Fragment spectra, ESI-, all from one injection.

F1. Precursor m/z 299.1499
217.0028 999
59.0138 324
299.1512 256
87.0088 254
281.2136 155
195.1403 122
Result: Best ion formula, uncertain: C15H23O6-. This ion alone may not settle the call. The spectrum may be mixed. Observed at 130 s. Collision energy 30.

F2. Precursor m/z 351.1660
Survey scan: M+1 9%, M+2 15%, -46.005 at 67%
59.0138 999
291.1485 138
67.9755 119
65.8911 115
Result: Best ion formula, uncertain: C15H27O9-. A better scan would help confirm this. Observed at 131 s. Collision energy 30.
Peak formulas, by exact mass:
  59.0138 = C2H3O2-

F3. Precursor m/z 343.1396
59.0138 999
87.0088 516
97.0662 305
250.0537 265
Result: Ion formula C16H23O8-; adduct and structure open. A better scan would help confirm this. The spectrum may be mixed. Observed at 131 s. Collision energy 30.
Peak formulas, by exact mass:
  59.0138 = C2H3O2-
  87.0088 = C3H3O3-
  97.0662 = C6H9O-

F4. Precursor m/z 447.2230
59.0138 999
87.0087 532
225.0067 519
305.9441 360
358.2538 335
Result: Best ion formula, uncertain: C21H35O10-. The spectrum may be mixed. Observed at 131 s. Collision energy 30.
Peak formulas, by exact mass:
  59.0138 = C2H3O2-
  87.0087 = C3H3O3-

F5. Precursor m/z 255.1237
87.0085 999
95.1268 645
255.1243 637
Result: Ion formula C13H19O5-; adduct and structure open. A better scan would help confirm this. The spectrum may be mixed. Observed at 131 s. Collision energy 30.
Peak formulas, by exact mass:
  87.0085 = C3H3O3-
  255.1243 = precursor

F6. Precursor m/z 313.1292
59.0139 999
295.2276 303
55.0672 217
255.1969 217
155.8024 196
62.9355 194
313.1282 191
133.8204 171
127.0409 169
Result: Best ion formula, uncertain: C15H21O7-. A better scan would help confirm this. The spectrum may be mixed. Observed at 130 s. Collision energy 30.

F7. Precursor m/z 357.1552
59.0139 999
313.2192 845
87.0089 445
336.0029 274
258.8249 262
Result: Best ion formula, uncertain: C17H25O8-. A better scan would help confirm this. The spectrum may be mixed. Observed at 131 s. Collision energy 30.
Peak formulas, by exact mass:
  59.0139 = C2H3O2-
  87.0089 = C3H3O3-

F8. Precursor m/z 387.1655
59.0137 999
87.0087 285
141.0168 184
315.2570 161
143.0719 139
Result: Best ion formula, uncertain: C18H27O9-. The spectrum may be mixed. Observed at 131 s. Collision energy 30.
Peak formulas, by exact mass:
  59.0137 = C2H3O2-
  87.0087 = C3H3O3-
  143.0719 = C7H11O3-

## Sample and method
Organism: Caenorhabditis elegans
MS platform: Thermo Orbitrap ID-X Tribrid
Run details: medium: NGM plates with OP50, 51 mM NaCl; material: whole worms (day 1 adults); genotype: osm-8(dr170) mutant; time: day 1 adult; method: negative mode lipidomics, C18; chromatography: Reversed phase; Thermo Accucore Vanquish C18+ UHPLC (100 x 2.1mm, 1.5um)
Project: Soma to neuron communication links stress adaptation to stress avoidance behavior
